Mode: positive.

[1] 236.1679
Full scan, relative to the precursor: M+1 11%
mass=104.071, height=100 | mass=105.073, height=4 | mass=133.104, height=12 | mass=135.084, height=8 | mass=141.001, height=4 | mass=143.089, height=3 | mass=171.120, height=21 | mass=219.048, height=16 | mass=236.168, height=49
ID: Fragments with one fitting formula: 104.071 C4H10NO2+. Tentative formulas, best first: C11H26NO2S+ (77% of fragment height). RT 5.5 min. Collision energy 30.

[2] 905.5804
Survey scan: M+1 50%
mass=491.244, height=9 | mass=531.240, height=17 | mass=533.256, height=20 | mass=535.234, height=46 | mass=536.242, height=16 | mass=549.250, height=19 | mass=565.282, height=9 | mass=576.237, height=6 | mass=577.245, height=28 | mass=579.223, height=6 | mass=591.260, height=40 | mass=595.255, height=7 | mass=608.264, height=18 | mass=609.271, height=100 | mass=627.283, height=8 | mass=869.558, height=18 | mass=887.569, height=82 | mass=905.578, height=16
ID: Precursor loses H2O to 887.569, 2 H2O to 869.558. Ion formula probably C55H77N4O7+. Estimated probability 0.52. RT 5.6 min. Collision energy 30.

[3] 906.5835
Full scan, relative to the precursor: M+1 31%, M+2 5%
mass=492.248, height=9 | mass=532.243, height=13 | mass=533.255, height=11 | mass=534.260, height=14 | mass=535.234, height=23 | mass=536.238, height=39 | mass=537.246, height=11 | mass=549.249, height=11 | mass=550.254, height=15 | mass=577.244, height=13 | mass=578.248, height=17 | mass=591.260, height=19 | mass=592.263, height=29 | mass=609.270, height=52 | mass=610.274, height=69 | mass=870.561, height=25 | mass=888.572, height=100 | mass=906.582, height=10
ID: Precursor loses H2O to 888.572, 2 H2O to 870.561. RT 5.6 min. Collision energy 30.

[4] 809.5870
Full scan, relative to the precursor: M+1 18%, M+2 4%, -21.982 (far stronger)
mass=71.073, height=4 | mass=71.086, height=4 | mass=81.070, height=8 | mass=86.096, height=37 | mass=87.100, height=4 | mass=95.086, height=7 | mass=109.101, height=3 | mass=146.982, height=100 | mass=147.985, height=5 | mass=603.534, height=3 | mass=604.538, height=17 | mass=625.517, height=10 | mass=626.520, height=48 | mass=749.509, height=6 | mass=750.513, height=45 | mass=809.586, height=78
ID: Precursor loses C3H9N to 750.513. A weak lead: PC 36:2, C44H84NO8P, [M+Na]+. The selected precursor is its M+1 isotope peak. Estimated probability 0.67. RT 5.6 min. Collision energy 30.

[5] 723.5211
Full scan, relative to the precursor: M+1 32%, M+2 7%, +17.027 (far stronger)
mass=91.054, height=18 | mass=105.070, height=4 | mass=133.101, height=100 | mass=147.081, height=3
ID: Fragments with one fitting formula: 133.101 C10H13+, 91.054 C7H7+. Possible markers: 91.054 (benzyl or tropylium). Tentative formulas, best first: C45H71O7+ (100% of fragment height). RT 5.6 min. Collision energy 30.

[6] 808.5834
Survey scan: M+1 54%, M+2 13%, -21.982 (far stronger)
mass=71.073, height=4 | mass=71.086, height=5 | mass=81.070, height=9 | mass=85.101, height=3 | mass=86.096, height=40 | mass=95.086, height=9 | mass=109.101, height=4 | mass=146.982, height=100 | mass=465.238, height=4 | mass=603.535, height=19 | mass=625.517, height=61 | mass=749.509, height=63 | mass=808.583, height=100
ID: Precursor loses C3H9N to 749.509. Ion C44H84NNaO8P+, likely [M+Na]+ of C44H84NO8P; structure open. Likely class: Glycerophospholipids. Estimated probability 0.72. RT 5.6 min. Collision energy 30.

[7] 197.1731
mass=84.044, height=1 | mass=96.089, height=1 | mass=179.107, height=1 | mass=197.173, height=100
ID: Composition C12H22NO+; not identified further. The selected precursor is its M+1 isotope peak. The spectrum may be mixed. RT 5.6 min. Collision energy 30.

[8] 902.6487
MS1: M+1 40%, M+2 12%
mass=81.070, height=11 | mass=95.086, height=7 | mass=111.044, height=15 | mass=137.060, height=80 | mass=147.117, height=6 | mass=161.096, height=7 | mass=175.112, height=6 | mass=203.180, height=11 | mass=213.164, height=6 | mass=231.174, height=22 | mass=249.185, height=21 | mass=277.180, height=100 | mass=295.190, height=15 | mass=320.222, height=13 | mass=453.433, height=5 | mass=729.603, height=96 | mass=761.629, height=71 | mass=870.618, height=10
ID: Precursor loses C2H8NO4P to 761.629. Fragments with one fitting formula: 147.117 C11H15+, 137.060 C8H9O2+, 111.044 C6H7O2+, 95.086 C7H11+, 81.070 C6H9+. RT 5.6 min. Collision energy 30.

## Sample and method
Organism or sample type: Arabidopsis thaliana
Mass spectrometer: Thermo Q Exactive HF hybrid Orbitrap
Method: lipidomics, CSH C18, positive mode
Material: plant tissue
Dataset: Arabidopsis Nit1 knockout metabolomics
Accession: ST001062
